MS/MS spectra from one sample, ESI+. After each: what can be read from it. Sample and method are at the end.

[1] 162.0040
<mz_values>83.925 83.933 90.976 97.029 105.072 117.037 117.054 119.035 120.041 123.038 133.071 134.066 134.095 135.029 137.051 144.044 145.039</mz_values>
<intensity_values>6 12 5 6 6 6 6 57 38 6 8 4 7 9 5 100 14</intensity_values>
No confident formula. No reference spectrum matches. Retention time: 2.2 min.

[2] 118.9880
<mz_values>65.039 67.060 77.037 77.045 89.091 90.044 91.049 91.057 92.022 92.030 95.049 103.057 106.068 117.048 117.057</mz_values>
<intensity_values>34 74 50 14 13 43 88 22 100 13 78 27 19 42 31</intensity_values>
No confident formula. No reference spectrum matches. Retention time: 2.2 min.

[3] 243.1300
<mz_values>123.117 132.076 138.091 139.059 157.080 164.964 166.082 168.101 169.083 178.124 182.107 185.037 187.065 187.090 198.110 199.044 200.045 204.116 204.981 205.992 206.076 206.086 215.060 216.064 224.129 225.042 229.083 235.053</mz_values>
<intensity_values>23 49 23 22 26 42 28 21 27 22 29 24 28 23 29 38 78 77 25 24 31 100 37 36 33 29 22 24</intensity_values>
Losses from the precursor: CH3NO to 198.110. No confident formula. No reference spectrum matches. Retention time: 2.2 min.

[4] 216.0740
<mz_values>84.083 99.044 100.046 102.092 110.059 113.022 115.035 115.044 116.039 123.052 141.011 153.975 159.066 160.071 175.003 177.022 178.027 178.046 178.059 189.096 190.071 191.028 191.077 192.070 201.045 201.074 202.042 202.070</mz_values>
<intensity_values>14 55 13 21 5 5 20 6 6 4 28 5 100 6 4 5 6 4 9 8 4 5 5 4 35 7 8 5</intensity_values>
Small ions: 99.044 C5H7O2+. No confident formula. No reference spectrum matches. Retention time: 2.2 min.

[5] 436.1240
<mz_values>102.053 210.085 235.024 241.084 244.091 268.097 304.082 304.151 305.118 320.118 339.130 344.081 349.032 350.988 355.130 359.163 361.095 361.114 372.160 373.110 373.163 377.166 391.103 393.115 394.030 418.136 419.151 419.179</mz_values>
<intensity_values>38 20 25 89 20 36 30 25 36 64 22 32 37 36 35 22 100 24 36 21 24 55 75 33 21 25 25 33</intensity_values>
Losses from the precursor: CH3NO to 391.103, C5H8O4 to 304.082. No confident formula. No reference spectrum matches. Retention time: 2.3 min.

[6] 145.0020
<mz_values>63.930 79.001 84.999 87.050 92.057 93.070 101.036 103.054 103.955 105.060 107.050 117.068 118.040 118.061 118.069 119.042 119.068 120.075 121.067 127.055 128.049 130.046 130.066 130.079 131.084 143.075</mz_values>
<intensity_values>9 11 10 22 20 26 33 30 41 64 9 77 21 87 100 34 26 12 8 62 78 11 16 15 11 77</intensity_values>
No confident formula. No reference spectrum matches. Retention time: 2.3 min.

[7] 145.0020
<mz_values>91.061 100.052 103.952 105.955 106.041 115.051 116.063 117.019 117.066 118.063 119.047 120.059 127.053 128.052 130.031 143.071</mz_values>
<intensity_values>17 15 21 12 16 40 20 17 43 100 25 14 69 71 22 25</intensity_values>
No confident formula. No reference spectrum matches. Retention time: 2.3 min.

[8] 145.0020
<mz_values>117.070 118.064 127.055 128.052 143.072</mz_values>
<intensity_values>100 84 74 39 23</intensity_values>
No confident formula. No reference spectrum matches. Retention time: 2.3 min.

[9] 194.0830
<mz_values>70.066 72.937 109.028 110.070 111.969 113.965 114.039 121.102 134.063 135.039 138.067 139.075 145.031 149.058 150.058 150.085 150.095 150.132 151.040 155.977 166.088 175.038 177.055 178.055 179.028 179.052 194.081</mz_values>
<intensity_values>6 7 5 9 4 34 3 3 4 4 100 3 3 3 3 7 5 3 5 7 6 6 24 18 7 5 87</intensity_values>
Losses from the precursor: NH3 to 177.055. Small ions: 70.066 C4H8N+. No confident formula. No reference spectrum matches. Retention time: 2.3 min.

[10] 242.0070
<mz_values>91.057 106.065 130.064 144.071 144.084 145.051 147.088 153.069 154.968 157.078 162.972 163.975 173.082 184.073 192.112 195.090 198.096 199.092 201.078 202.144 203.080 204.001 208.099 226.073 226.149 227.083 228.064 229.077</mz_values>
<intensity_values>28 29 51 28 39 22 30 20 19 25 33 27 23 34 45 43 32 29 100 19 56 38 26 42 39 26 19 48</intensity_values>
No confident formula. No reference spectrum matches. Retention time: 2.3 min.

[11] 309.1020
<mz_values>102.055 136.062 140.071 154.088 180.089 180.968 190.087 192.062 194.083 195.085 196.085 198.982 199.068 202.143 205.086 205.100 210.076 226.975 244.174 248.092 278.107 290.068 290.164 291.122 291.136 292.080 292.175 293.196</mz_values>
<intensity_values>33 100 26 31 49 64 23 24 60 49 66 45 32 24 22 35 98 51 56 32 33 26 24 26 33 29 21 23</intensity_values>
Small ions: 140.071 C7H10NO2+, 102.055 C4H8NO2+. No confident formula. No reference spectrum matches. Retention time: 2.4 min.

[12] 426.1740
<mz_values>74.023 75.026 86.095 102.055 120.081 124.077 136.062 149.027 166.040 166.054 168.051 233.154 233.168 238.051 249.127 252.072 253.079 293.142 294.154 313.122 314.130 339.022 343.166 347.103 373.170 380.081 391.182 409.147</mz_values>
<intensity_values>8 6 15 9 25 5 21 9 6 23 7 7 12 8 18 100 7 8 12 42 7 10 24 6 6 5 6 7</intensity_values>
Small ions: 120.081 C8H10N+, 102.055 C4H8NO2+. No confident formula. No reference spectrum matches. Retention time: 2.4 min.

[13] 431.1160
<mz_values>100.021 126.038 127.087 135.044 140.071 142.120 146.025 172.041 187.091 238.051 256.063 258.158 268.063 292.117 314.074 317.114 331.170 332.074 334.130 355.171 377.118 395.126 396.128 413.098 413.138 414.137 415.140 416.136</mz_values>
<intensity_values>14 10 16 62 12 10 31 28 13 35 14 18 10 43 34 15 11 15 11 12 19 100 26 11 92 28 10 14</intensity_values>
Small ions: 140.071 C7H10NO2+, 127.087 C6H11N2O+. No confident formula. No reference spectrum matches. Retention time: 2.4 min.

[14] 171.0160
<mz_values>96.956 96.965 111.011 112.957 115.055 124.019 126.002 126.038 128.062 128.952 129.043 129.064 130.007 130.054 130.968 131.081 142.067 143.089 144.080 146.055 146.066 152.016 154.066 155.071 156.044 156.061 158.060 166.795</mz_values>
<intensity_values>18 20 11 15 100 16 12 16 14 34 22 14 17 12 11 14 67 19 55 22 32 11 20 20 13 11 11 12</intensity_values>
No confident formula. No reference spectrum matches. Retention time: 2.4 min.

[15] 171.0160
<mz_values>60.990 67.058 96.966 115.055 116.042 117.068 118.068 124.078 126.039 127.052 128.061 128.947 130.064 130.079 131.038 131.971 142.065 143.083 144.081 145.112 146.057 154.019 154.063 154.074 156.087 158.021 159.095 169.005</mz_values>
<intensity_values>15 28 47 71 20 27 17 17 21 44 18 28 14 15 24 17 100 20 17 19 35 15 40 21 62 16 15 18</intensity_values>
No confident formula. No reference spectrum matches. Retention time: 2.4 min.

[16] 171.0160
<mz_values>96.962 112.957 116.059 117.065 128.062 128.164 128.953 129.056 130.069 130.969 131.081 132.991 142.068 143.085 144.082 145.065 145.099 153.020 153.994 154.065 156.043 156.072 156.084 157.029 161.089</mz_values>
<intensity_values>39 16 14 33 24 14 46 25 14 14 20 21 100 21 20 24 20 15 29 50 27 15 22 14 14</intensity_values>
No confident formula. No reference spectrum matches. Retention time: 2.4 min.

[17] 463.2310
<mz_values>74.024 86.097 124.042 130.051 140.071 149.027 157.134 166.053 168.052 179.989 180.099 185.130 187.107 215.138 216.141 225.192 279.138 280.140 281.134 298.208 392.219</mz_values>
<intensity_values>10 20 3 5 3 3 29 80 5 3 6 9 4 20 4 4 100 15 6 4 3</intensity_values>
Small ions: 86.097 C5H12N+, 74.024 C2H4NO2+. No confident formula. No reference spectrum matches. Retention time: 2.4 min.

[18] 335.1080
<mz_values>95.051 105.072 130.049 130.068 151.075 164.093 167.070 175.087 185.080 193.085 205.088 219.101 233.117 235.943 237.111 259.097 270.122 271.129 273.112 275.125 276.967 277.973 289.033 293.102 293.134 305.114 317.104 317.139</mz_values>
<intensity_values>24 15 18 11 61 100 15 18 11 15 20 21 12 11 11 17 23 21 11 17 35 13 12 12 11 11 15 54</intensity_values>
Small ions: 164.093 C7H10N5+. No confident formula. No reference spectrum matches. Retention time: 2.4 min.

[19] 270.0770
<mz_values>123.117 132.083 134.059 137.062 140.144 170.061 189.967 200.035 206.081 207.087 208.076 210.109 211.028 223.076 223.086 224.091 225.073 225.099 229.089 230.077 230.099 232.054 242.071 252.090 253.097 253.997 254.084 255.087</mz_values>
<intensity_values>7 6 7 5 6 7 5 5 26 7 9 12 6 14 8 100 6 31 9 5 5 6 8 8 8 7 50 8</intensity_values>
No confident formula. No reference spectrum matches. Retention time: 2.4 min.

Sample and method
Organism or sample type: Lecanicillium psalliotae
Mass spectrometer: Xevo TQ MS
Study design: Pure cultures of the hyperparasitic fungus Lecanicillium psalliotae were grown on different solid substrates (oats, brown rice, white rice, coffee) to compare their metabolite profiles. Runs include blanks and a pooled QC.
Sample: medium: oats; strain: H35
Study: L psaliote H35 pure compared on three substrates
